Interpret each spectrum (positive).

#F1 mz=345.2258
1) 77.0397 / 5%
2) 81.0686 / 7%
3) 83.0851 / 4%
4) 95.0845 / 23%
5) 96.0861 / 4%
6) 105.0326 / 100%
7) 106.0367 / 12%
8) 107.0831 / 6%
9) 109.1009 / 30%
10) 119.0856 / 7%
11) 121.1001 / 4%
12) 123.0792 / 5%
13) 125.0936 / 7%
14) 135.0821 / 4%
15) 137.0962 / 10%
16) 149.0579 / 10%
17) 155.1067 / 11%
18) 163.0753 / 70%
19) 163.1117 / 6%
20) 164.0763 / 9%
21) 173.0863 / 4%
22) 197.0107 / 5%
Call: Ion formula probably C18H33O6+. This ion alone may not settle the call. Eluted at 359 s.
Peak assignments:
  m/z 163.1117 C11H15O+
  m/z 163.0753 C10H11O2+
  m/z 155.1067 C9H15O2+
  m/z 137.0962 C9H13O+
  m/z 123.0792 C8H11O+
  m/z 121.1001 C9H13+
  m/z 119.0856 C9H11+
  m/z 109.1009 C8H13+
  m/z 105.0326 C7H5O+
  m/z 95.0845 C7H11+
  m/z 83.0851 C6H11+
  m/z 81.0686 C6H9+
  m/z 77.0397 C6H5+

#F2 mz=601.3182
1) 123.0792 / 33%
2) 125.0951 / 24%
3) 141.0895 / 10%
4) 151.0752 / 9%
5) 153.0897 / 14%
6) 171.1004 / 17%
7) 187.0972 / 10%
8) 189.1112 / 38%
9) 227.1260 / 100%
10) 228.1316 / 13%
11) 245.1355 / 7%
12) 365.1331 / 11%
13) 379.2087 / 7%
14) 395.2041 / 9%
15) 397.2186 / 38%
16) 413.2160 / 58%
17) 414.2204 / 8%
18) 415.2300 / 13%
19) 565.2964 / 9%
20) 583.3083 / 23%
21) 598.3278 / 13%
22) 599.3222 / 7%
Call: C30H49O12+; most likely C30H48O12 as [M+H]+. No structure assigned. Eluted at 342 s.
Peak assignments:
  m/z 583.3083 C30H47O11+ (H2O lost)
  m/z 565.2964 C30H45O10+ (2 H2O lost)
  m/z 415.2300 C21H35O8+
  m/z 413.2160 C21H33O8+
  m/z 397.2186 C21H33O7+
  m/z 395.2041 C21H31O7+
  m/z 379.2087 C21H31O6+
  m/z 227.1260 C12H19O4+
  m/z 189.1112 C9H17O4+
  m/z 187.0972 C9H15O4+
  m/z 171.1004 C9H15O3+
  m/z 153.0897 C9H13O2+
  m/z 151.0752 C9H11O2+
  m/z 141.0895 C8H13O2+
  m/z 125.0951 C8H13O+
  m/z 123.0792 C8H11O+

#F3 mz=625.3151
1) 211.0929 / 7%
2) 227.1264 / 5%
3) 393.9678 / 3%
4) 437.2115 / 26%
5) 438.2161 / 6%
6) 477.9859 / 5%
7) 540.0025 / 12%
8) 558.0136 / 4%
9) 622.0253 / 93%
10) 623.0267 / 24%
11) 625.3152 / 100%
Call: Ion formula probably C30H50NaO12+. This scan alone may not settle the call. Some main peaks are unassigned, so the spectrum may be mixed. Eluted at 349 s.

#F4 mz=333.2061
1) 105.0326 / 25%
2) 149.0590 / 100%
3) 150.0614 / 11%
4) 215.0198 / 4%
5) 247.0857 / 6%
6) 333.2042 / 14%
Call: Ion formula probably C18H30NaO4+. This ion alone may not settle the call. Eluted at 356 s.
Peak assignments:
  m/z 333.2042 precursor
  m/z 149.0590 C9H9O2+

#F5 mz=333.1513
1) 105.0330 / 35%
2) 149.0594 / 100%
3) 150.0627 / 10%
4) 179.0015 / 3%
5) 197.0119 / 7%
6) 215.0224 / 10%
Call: Likely Diethylene glycol dibenzoate, O=C(OCCOCCOC(=O)c1ccccc1)c1ccccc1 (C18H18O5, [M+NH4]+). The selected precursor is its M+1 isotope peak. Eluted at 362 s.

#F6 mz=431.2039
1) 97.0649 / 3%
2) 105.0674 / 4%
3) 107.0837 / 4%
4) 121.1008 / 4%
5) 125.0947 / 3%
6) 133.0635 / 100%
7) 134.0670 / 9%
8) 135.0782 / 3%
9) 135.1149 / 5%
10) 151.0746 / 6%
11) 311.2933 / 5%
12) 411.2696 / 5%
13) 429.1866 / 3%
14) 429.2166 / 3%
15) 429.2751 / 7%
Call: Ion formula probably C24H31O7+. This scan alone may not settle the call. Eluted at 333 s.
Peak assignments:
  m/z 151.0746 C9H11O2+
  m/z 133.0635 C9H9O+

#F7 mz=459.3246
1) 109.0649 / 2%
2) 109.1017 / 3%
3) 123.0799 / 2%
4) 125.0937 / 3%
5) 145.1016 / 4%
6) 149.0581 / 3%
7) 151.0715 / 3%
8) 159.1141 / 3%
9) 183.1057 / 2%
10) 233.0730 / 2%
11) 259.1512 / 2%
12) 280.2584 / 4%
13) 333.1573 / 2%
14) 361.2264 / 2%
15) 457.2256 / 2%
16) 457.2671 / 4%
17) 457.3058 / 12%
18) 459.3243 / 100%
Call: Small ions: 145.1016 C11H13+, 109.1017 C8H13+. Eluted at 333 s.

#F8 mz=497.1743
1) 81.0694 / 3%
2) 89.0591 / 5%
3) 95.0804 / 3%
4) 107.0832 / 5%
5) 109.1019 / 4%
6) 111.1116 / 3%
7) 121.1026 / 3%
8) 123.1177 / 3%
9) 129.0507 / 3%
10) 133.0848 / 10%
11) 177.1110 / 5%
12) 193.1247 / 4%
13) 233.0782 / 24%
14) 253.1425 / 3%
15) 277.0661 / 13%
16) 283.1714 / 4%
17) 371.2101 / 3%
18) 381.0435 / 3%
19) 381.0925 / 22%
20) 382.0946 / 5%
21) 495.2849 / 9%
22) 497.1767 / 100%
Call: Ion formula probably C25H30NaO9+. This scan alone may not settle the call. Eluted at 342 s.
Peak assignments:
  m/z 497.1767 precursor
  m/z 381.0925 C19H18NaO7+
  m/z 283.1714 C19H23O2+
  m/z 277.0661 C12H14NaO6+
  m/z 233.0782 C11H14NaO4+
  m/z 177.1110 C8H17O4+
  m/z 133.0848 C6H13O3+
  m/z 129.0507 C4H10NaO3+
  m/z 123.1177 C9H15+
  m/z 121.1026 C9H13+
  m/z 109.1019 C8H13+
  m/z 89.0591 C4H9O2+
  m/z 81.0694 C6H9+

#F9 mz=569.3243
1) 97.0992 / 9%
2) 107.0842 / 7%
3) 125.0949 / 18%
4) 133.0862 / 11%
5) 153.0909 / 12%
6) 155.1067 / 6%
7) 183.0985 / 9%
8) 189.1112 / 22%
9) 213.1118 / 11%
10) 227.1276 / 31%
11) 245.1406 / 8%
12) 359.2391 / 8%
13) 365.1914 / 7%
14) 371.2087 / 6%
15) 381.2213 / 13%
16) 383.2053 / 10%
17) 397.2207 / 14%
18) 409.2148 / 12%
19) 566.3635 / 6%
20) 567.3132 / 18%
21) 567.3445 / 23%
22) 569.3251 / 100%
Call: Ion formula probably C28H50NaO10+. This scan alone may not settle the call. Eluted at 338 s.
Peak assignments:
  m/z 569.3251 precursor
  m/z 381.2213 C19H34NaO6+
  m/z 371.2087 C19H31O7+
  m/z 365.1914 C18H30NaO6+
  m/z 359.2391 C17H36NaO6+
  m/z 245.1406 C12H21O5+
  m/z 189.1112 C9H17O4+
  m/z 183.0985 C8H16NaO3+
  m/z 155.1067 C9H15O2+
  m/z 153.0909 C9H13O2+
  m/z 133.0862 C6H13O3+

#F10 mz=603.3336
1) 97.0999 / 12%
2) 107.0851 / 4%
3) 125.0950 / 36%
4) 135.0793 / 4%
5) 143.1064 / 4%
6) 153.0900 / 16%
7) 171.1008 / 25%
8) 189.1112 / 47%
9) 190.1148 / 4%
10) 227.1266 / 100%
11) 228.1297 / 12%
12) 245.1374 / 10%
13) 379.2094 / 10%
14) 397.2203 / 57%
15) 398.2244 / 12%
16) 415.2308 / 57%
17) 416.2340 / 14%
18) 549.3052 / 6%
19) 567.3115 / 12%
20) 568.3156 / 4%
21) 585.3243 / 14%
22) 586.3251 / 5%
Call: Ion formula probably C30H51O12+. Eluted at 350 s.
Peak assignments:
  m/z 585.3243 C30H49O11+ (H2O lost)
  m/z 567.3115 C30H47O10+ (2 H2O lost)
  m/z 549.3052 C30H45O9+ (3 H2O lost)
  m/z 415.2308 C21H35O8+
  m/z 397.2203 C21H33O7+
  m/z 379.2094 C21H31O6+
  m/z 245.1374 C12H21O5+
  m/z 227.1266 C12H19O4+
  m/z 189.1112 C9H17O4+
  m/z 171.1008 C9H15O3+
  m/z 153.0900 C9H13O2+
  m/z 143.1064 C8H15O2+
  m/z 125.0950 C8H13O+
  m/z 97.0999 C7H13+

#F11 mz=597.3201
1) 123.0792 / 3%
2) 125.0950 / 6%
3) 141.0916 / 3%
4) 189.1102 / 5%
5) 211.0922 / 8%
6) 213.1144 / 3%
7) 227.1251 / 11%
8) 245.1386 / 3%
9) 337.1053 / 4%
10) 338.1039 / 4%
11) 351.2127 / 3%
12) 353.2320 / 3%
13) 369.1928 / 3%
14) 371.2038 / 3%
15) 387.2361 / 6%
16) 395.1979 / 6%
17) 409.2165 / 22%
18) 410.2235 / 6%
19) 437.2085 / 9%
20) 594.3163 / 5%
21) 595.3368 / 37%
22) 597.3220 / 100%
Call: The ion is C29H50NaO11+. This scan alone may not settle the call. Eluted at 345 s.

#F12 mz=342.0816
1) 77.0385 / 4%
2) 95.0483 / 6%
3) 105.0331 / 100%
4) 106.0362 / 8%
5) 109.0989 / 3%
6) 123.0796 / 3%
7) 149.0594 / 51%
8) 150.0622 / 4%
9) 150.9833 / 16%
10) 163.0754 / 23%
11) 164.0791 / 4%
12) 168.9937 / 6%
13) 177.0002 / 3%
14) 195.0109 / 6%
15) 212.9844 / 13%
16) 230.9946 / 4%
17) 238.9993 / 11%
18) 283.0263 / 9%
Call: Reads as calcium adduct ion (CaC17H19N2OCl+). Eluted at 363 s.

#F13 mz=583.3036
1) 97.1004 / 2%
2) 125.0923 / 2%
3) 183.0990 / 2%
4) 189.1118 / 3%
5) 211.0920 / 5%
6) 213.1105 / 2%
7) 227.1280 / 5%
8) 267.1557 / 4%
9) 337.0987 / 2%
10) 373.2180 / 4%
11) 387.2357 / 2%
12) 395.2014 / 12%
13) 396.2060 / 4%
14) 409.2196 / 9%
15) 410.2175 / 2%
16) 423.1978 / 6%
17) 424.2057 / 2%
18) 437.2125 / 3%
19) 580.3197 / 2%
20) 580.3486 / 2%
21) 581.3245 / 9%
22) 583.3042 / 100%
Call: Ion formula probably C28H48NaO11+. This scan alone may not settle the call. Eluted at 333 s.
Peak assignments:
  m/z 583.3042 precursor
  m/z 437.2125 C21H34NaO8+
  m/z 423.1978 C20H32NaO8+
  m/z 395.2014 C19H32NaO7+
  m/z 373.2180 C17H34NaO7+
  m/z 267.1557 C13H24NaO4+
  m/z 227.1280 C12H19O4+
  m/z 189.1118 C9H17O4+
  m/z 183.0990 C8H16NaO3+
  m/z 125.0923 C6H14NaO+
  m/z 97.1004 C7H13+

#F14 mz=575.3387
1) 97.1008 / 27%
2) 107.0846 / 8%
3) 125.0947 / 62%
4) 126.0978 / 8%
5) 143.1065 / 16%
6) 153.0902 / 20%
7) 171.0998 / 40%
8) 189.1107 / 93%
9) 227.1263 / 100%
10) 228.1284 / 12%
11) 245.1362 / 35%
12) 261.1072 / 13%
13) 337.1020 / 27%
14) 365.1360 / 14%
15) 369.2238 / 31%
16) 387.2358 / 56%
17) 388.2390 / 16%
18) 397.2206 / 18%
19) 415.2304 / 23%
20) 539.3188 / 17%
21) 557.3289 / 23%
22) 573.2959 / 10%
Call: Ion formula probably C29H51O11+. Eluted at 345 s.
Peak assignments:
  m/z 557.3289 C29H49O10+ (H2O lost)
  m/z 539.3188 C29H47O9+ (2 H2O lost)
  m/z 415.2304 C21H35O8+
  m/z 397.2206 C21H33O7+
  m/z 387.2358 C20H35O7+
  m/z 369.2238 C20H33O6+
  m/z 245.1362 C12H21O5+
  m/z 227.1263 C12H19O4+
  m/z 189.1107 C9H17O4+
  m/z 153.0902 C9H13O2+
  m/z 143.1065 C8H15O2+
  m/z 125.0947 C8H13O+
  m/z 107.0846 C8H11+
  m/z 97.1008 C7H13+

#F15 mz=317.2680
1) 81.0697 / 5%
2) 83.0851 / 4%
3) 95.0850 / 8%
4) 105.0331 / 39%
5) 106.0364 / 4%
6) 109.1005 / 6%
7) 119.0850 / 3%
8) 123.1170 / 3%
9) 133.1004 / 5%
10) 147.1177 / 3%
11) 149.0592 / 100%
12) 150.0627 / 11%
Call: C18H37O4+; most likely C18H36O4 as [M+H]+. No structure assigned. Eluted at 367 s.

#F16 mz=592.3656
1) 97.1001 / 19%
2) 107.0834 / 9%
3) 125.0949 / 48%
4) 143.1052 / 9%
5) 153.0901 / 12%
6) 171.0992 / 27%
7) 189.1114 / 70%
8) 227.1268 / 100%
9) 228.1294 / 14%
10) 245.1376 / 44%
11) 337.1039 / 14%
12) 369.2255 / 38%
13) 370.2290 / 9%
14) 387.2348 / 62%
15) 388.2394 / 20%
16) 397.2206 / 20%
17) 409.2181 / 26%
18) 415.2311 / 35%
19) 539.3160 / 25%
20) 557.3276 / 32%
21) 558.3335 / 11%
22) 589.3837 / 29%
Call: Ion formula probably C29H54NO11+. This ion alone may not settle the call. Eluted at 344 s.
Peak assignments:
  m/z 557.3276 C29H49O10+ (H2O + NH3 lost)
  m/z 415.2311 C21H35O8+
  m/z 387.2348 C20H35O7+
  m/z 369.2255 C20H33O6+
  m/z 245.1376 C12H21O5+
  m/z 227.1268 C12H19O4+
  m/z 189.1114 C9H17O4+
  m/z 153.0901 C9H13O2+
  m/z 143.1052 C8H15O2+
  m/z 125.0949 C8H13O+
  m/z 97.1001 C7H13+

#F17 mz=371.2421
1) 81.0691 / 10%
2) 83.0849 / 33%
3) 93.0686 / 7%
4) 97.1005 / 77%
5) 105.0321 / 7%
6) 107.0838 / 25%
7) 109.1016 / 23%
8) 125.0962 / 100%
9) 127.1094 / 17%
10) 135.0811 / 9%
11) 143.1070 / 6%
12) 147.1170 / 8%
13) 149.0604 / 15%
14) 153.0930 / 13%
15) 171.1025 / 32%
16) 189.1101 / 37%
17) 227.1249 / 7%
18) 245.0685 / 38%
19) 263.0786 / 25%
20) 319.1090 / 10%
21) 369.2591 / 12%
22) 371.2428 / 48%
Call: Ion formula probably C20H35O6+. This ion alone may not settle the call. Eluted at 370 s.
Peak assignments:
  m/z 371.2428 precursor
  m/z 171.1025 C9H15O3+
  m/z 149.0604 C9H9O2+
  m/z 147.1170 C11H15+
  m/z 143.1070 C8H15O2+
  m/z 135.0811 C9H11O+
  m/z 125.0962 C8H13O+
  m/z 109.1016 C8H13+
  m/z 105.0321 C7H5O+
  m/z 97.1005 C7H13+
  m/z 93.0686 C7H9+
  m/z 83.0849 C6H11+
  m/z 81.0691 C6H9+

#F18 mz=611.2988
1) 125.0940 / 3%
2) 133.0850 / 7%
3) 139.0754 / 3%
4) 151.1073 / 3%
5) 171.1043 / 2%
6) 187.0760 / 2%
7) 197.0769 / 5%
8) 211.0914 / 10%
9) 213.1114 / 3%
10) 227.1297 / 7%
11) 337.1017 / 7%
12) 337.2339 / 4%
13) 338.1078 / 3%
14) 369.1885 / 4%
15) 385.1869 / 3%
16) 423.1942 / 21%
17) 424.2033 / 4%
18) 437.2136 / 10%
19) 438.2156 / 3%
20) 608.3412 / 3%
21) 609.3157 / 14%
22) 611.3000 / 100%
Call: Ion formula probably C29H48NaO12+. This scan alone may not settle the call. Eluted at 340 s.

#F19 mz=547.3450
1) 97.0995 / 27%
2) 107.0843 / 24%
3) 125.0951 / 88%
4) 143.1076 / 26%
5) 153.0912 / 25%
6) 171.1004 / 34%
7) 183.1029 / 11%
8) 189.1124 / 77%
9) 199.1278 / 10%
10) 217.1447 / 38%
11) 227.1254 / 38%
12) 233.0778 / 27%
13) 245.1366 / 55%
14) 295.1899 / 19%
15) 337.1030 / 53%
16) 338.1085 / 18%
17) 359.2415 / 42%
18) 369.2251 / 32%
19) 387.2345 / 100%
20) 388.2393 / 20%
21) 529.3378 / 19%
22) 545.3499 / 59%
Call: C28H51O10+; most likely C28H50O10 as [M+H]+. No structure assigned. This scan alone may not settle the call. Eluted at 337 s.
Peak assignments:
  m/z 529.3378 C28H49O9+ (H2O lost)
  m/z 387.2345 C20H35O7+
  m/z 369.2251 C20H33O6+
  m/z 359.2415 C19H35O6+
  m/z 295.1899 C17H27O4+
  m/z 245.1366 C12H21O5+
  m/z 217.1447 C11H21O4+
  m/z 189.1124 C9H17O4+
  m/z 183.1029 C10H15O3+
  m/z 171.1004 C9H15O3+
  m/z 153.0912 C9H13O2+
  m/z 143.1076 C8H15O2+
  m/z 125.0951 C8H13O+
  m/z 107.0843 C8H11+

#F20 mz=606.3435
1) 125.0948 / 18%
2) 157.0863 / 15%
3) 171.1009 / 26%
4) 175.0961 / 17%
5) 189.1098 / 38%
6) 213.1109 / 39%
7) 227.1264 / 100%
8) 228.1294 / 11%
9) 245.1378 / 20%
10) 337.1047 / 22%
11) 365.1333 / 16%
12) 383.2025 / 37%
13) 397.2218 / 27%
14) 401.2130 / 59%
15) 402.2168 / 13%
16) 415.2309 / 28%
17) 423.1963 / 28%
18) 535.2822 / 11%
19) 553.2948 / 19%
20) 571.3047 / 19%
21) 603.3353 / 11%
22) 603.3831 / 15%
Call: Ion formula probably C29H52NO12+. This scan alone may not settle the call. Eluted at 339 s.

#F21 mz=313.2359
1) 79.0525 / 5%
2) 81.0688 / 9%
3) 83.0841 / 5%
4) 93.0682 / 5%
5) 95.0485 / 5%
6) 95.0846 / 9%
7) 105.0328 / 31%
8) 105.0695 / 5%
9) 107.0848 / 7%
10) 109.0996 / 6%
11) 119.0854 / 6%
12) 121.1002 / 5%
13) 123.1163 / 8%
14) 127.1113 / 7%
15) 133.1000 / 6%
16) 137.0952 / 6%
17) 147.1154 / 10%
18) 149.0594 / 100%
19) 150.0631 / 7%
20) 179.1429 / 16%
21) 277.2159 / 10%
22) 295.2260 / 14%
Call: C18H33O4+; most likely C18H32O4 as [M+H]+. No structure assigned. Eluted at 355 s.
Peak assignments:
  m/z 295.2260 C18H31O3+ (H2O lost)
  m/z 277.2159 C18H29O2+ (2 H2O lost)
  m/z 179.1429 C12H19O+
  m/z 149.0594 C9H9O2+
  m/z 147.1154 C11H15+
  m/z 137.0952 C9H13O+
  m/z 133.1000 C10H13+
  m/z 127.1113 C8H15O+
  m/z 123.1163 C9H15+
  m/z 121.1002 C9H13+
  m/z 119.0854 C9H11+
  m/z 107.0848 C8H11+
  m/z 105.0695 C8H9+
  m/z 105.0328 C7H5O+
  m/z 95.0846 C7H11+
  m/z 95.0485 C6H7O+
  m/z 83.0841 C6H11+
  m/z 81.0688 C6H9+

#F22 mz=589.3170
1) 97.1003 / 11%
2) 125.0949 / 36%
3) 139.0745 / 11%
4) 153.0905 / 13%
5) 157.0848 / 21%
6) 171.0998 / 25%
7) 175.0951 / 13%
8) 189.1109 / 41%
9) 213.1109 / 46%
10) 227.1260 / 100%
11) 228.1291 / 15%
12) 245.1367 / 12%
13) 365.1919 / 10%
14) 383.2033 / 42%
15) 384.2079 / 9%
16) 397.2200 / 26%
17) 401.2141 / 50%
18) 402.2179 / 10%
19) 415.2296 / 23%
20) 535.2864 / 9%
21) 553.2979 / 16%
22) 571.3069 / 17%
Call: Ion formula probably C29H49O12+. Eluted at 339 s.
Peak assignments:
  m/z 571.3069 C29H47O11+ (H2O lost)
  m/z 553.2979 C29H45O10+ (2 H2O lost)
  m/z 535.2864 C29H43O9+ (3 H2O lost)
  m/z 415.2296 C21H35O8+
  m/z 401.2141 C20H33O8+
  m/z 397.2200 C21H33O7+
  m/z 383.2033 C20H31O7+
  m/z 245.1367 C12H21O5+
  m/z 227.1260 C12H19O4+
  m/z 213.1109 C11H17O4+
  m/z 189.1109 C9H17O4+
  m/z 175.0951 C8H15O4+
  m/z 157.0848 C8H13O3+
  m/z 153.0905 C9H13O2+
  m/z 139.0745 C8H11O2+
  m/z 125.0949 C8H13O+
  m/z 97.1003 C7H13+

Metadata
Sample origin: Homo sapiens
Acquired on: maXis
Preparation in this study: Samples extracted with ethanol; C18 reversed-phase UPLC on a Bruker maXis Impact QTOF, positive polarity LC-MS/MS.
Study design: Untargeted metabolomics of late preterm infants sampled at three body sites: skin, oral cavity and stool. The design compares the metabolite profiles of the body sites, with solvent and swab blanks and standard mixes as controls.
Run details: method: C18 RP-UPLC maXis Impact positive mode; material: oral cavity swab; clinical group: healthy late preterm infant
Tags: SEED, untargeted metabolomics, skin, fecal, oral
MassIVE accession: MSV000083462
